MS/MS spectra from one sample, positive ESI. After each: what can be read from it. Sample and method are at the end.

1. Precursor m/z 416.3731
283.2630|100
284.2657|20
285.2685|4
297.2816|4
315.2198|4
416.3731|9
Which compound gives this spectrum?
Best ion formula, uncertain: C24H50NO4+. Confidence 0.71. Retention time: 8.6 min.
Annotated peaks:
416.3731 precursor
283.2630 C18H35O2+ (loss of C6H15NO2)

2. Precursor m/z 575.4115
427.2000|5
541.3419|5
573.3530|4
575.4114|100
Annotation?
The ion is C29H60NaO9+. Another ion of the same compound would help confirm this. Retention time: 8.8 min.

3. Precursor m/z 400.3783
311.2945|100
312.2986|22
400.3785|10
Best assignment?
Tentatively 2-hydroxyethyl-dimethyl-(2-octadecanoyloxyethyl)azanium, CCCCCCCCCCCCCCCCCC(=O)OCC[N+](C)(C)CCO or a related isomer (C24H50NO3, [M]+). Confidence 0.59. Retention time: 9.1 min.
Candidates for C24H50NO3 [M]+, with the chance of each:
2-hydroxyethyl-dimethyl-(2-octadecanoyloxyethyl)azanium, CCCCCCCCCCCCCCCCCC(=O)OCC[N+](C)(C)CCO, p=0.59
none of these, p=0.41
Annotated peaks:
400.3785 precursor
311.2945 C20H39O2+ (loss of C4H11NO)

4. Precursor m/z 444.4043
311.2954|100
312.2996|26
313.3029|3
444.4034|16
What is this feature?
Best ion formula, uncertain: C26H54NO4+. Confidence 0.68. Retention time: 9.4 min.
Candidates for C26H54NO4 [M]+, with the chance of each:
CCCCCCCCCCCCCCCCCC(=O)OCC[N+](C)(C)CCOCCO (in silico), p=0.11
none of these, p=0.89
Annotated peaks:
444.4034 precursor
311.2954 C20H39O2+ (loss of C6H15NO2)

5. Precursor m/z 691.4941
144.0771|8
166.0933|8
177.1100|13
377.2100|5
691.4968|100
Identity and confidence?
Ion C35H72NaO11+, likely [M+Na]+ of C35H72O11; structure open. This scan alone may not settle the call. Confidence 0.75. Retention time: 9.9 min.
Candidates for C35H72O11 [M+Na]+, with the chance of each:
CCCCCCCCCCCCCCCOCCOCCOCCOCCOCCOCCOCCOCCOCCOCCO, p=0.32
CCCCCCCCCCCCCOCCOCCOCCOCCOCCOCCOCCOCCOCCOCCOCC, p=0.06
CCCCCCCCCCCCOCC(C)OCC(C)OCC(C)OCCOCCOCCOCCOCCOCCOCCO, p=0.03
none of these, p=0.59
Annotated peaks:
691.4968 precursor
177.1100 C8H17O4+

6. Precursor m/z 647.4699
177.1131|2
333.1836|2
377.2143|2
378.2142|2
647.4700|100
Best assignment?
Best ion formula, uncertain: C33H68NaO10+. This scan alone may not settle the call. Retention time: 9.9 min.

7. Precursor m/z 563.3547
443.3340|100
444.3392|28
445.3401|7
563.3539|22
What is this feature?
Best ion formula, uncertain: C30H52NaO8+. Confidence 0.63. Retention time: 11.0 min.
Candidates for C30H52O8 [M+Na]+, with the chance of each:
CCCCCCCCCCCCCOCCOCCOCCOCCOCCOC(=O)c1ccccc1O (in silico), p=0.14
none of these, p=0.86

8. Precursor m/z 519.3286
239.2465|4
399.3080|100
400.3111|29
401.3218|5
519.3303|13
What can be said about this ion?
Best ion formula, uncertain: C28H48NaO7+. This scan alone may not settle the call. Confidence 0.69. Retention time: 11.1 min.
Annotated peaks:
519.3303 precursor
401.3218 C23H45O5+ (loss of C5H3NaO2)

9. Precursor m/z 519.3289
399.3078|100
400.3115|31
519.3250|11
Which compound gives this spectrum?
Ion C28H48NaO7+, likely [M+Na]+ of C28H48O7; structure open. Confidence 0.70. Retention time: 11.1 min.
Candidates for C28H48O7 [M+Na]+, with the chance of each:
CCCCCCCCCCCCCOCCOCCOCCOCCOC(=O)c1ccccc1O (in silico), p=0.12
none of these, p=0.88

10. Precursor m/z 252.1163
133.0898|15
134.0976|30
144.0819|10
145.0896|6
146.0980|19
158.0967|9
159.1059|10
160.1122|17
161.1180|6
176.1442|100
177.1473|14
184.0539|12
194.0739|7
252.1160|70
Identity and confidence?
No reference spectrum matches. Ranked ion formulas (unconfirmed): C12H18N3OS+ (95% of fragment height). Mass differences fit C5H8 to 184.0539. Retention time: 14.2 min.

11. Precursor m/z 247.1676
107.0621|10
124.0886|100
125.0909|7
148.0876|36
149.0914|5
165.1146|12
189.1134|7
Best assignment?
Best ion formula, uncertain: C12H19N6+. Confidence 0.74. Retention time: 14.2 min.
Annotated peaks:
189.1134 C10H13N4+ (loss of C2H6N2)
165.1146 C8H13N4+ (loss of C4H6N2)
148.0876 C8H10N3+ (loss of C4H9N3)
124.0886 C6H10N3+ (loss of C6H9N3)
107.0621 C6H7N2+ (loss of C6H12N4)

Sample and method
Source given for the study: Homo sapiens
Acquired on: maXis
Material: child mattress dust
Health: no asthma
Data set: Mattress Dust
Accession: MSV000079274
